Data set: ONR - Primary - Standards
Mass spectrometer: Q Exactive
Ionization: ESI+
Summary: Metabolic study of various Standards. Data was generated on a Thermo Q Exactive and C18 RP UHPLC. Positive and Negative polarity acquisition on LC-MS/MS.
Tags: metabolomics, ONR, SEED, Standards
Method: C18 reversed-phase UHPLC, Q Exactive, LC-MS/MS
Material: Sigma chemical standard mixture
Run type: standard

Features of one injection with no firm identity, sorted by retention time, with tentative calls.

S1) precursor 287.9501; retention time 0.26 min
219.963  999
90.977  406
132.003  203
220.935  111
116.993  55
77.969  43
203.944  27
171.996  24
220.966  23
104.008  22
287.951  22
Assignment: Likely inorganic or metal-containing ion.

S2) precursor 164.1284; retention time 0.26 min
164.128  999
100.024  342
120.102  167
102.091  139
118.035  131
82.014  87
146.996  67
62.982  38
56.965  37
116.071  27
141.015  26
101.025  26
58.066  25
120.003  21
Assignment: Best ion formula, uncertain: C7H18NO3+. Another ion of the same compound would help confirm this.

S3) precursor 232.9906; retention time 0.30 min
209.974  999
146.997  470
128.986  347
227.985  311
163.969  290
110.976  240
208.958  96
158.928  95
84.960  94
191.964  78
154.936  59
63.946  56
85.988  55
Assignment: Likely inorganic or metal-containing ion.

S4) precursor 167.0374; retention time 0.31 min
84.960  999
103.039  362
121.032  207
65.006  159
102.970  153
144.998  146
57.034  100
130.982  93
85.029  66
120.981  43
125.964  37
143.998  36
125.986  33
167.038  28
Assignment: Best ion formula, uncertain: C5H11O4S+. The call may need more than this one scan. Some main peaks are unassigned, so the spectrum may be mixed.

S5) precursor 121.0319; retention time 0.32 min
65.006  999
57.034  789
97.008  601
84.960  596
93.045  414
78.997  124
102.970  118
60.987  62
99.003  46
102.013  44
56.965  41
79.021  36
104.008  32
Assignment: No confident formula. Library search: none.

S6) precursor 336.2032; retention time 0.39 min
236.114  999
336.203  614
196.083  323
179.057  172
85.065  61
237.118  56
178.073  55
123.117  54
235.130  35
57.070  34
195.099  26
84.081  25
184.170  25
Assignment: No confident formula. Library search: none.

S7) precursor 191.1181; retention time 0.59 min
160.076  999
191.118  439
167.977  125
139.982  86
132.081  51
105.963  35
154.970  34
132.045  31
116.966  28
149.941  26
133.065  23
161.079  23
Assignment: Likely formula C11H14N2O ([M+H]+, ion C11H15N2O+).
Peak formulas, by exact mass: 191.118 = C11H15N2O+ precursor | 160.076 = C10H10NO+ loss of CH5N | 132.081 = C9H10N+ loss of C2H5NO
Possible structures for C11H14N2O [M+H]+ (probability): N-Methylserotonin, CNCCc1c[nH]c2ccc(O)cc12 16% | 3-(1,3-benzoxazol-2-yl)-N-methylpropan-1-amine, CNCCCc1nc2ccccc2o1 8% | 2-HO-NMT, CNCCC1C(=O)Nc2ccccc21 8% | none of these 68%

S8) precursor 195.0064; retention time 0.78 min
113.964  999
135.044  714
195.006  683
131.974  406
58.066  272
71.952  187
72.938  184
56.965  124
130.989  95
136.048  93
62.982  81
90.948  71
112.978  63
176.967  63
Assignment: Likely inorganic or metal-containing ion.

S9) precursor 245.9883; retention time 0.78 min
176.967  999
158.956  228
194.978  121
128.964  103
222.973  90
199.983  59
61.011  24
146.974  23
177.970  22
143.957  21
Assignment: Likely inorganic or metal-containing ion.

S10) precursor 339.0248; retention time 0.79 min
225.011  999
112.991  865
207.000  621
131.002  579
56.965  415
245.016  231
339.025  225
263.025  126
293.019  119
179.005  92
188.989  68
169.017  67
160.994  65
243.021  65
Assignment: Mass differences fit CH2O2 to 293.019. Tentative formulas, best first: C8H11N4O9S+ 0.27. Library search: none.

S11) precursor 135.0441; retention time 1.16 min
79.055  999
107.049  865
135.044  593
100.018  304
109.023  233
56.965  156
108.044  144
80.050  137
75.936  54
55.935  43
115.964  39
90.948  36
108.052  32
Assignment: Best ion formula, uncertain: C8H7O2+. The call may need more than this one scan.
Peak formulas, by exact mass: 135.044 = C8H7O2+ precursor | 107.049 = C7H7O+ loss of CO | 79.055 = C6H7+ loss of C2O2
Possible structures (probability): Mandelic acid, O=C(O)C(O)c1ccccc1 as [M+H-H2O]+ 17% | 6-Methylsalicylic acid, Cc1cccc(O)c1C(=O)O as [M+H-H2O]+ 3% | Phthalaldehyde, O=Cc1ccccc1C=O as [M+H]+ 3% | 4-Methylsalicylic acid, Cc1ccc(C(=O)O)c(O)c1 as [M+H-H2O]+ 3% | Phthalide, O=C1OCc2ccccc21 as [M+H]+ 3% | none of these 71%

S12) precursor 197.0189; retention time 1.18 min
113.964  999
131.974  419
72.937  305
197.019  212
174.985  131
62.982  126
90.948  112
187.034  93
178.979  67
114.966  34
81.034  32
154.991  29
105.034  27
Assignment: Likely inorganic or metal-containing ion.

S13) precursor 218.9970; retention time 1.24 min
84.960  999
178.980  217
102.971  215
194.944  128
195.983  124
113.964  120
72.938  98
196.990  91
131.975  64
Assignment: Likely inorganic or metal-containing ion.

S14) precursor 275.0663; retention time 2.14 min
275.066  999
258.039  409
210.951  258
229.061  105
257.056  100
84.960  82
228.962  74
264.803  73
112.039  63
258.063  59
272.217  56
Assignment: Best ion formula, uncertain: C13H11N2O5+.
Peak formulas, by exact mass: 275.066 = C13H11N2O5+ precursor | 258.063 = C13H10N2O4+• | 258.039 = C13H8NO5+ loss of NH3 | 257.056 = C13H9N2O4+ loss of H2O | 229.061 = C12H9N2O3+ loss of CH2O2 | 112.039 = C5H6NO2+ loss of C8H5NO3

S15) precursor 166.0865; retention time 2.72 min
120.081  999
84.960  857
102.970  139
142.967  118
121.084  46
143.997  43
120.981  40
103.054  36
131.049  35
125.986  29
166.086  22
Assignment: Tentatively Phenylalanine, NC(Cc1ccccc1)C(=O)O or a related isomer (C9H11NO2, [M+H]+). Some main peaks are unassigned, so the spectrum may be mixed.

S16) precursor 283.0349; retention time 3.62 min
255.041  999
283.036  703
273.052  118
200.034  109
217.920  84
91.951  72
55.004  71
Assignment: Best ion formula, uncertain: C14H7N2O5+.
Peak formulas, by exact mass: 283.036 = C14H7N2O5+ precursor | 255.041 = C13H7N2O4+ loss of CO | 200.034 = C11H6NO3+ loss of C3HNO2

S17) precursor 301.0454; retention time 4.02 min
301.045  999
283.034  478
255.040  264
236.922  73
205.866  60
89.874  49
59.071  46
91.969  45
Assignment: Mass differences fit H2O to 283.034, CH2O2 to 255.040. Tentative formulas, best first: C14H9N2O6+ 0.87. The first would be C14H8N2O6 as [M+H]+. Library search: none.

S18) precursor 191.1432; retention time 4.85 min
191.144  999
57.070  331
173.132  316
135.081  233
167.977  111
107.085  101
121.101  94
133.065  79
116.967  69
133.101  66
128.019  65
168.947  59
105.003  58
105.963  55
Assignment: Likely formula C13H18O ([M+H]+, ion C13H19O+).
Peak formulas, by exact mass: 191.144 = C13H19O+ precursor | 173.132 = C13H17+ loss of H2O | 135.081 = C9H11O+ loss of C4H8 | 133.101 = C10H13+ loss of C3H6O | 133.065 = C9H9O+ loss of C4H10 | 121.101 = C9H13+ loss of C4H6O | 107.085 = C8H11+ loss of C5H8O | 57.070 = C4H9+ loss of C9H10O
Possible structures for C13H18O [M+H]+ (probability): 2-tert-butyl-4,6-dimethylbenzaldehyde, Cc1cc(C)c(C=O)c(C(C)(C)C)c1 6% | 2-tert-butyl-4,5-dimethylbenzaldehyde, Cc1cc(C=O)c(C(C)(C)C)cc1C 5% | none of these 89%

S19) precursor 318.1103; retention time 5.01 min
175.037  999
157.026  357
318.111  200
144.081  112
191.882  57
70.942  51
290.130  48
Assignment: Tentative formulas, best first: C18H15F3NO+ 0.51. The first would be C18H14F3NO as [M+H]+. Assuming C18H15F3NO+: fragments: 175.037 C8H6F3O+, 157.026 C8H4F3+, 144.081 C10H10N+. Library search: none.

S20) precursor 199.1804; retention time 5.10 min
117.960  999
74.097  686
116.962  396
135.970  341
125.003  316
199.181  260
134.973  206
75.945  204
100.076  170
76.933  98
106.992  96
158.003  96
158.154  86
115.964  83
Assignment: Best ion formula, uncertain: C11H23N2O+. Some main peaks are unassigned, so the spectrum may be mixed.

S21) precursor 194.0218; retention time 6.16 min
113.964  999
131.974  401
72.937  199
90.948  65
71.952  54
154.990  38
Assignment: Likely inorganic or metal-containing ion.

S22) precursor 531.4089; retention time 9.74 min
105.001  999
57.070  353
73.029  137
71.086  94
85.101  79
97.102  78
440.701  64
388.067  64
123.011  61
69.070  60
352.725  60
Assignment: Likely CCCCCCCCCCCCOC(=O)CCSCCC(=O)OCCCCCCC(O)CCCCC or a close isomer (C30H58O5S, [M+H]+).
Peak formulas, by exact mass: 123.011 = C3H7O3S+ | 105.001 = C3H5O2S+ | 97.102 = C7H13+ | 85.101 = C6H13+ | 73.029 = C3H5O2+ | 71.086 = C5H11+ | 69.070 = C5H9+ | 57.070 = C4H9+
Possible structures for C30H58O5S [M+H]+ (probability): Didodecyl 3,3'-sulphinylbispropionate, CCCCCCCCCCCCOC(=O)CC[S+]([O-])CCC(=O)OCCCCCCCCCCCC 30% | CCCCCCCCCCCCOC(=O)CCSCCC(=O)OCCCCCCC(O)CCCCC 5% | CCCCCCCCCCCCOC(=O)CCSCC(O)C(=O)OCCCCCCCCCCCC 4% | CC(C)CCCCCCCCCOC(=O)CC[S+]([O-])CCC(=O)OCCCCCCCCCC(C)C (in silico) 3% | CCCCCCCCCCCCOC(=O)CCSCCC(=O)OCCCCCCCCCCCCO (in silico) 3% | none of these 55%
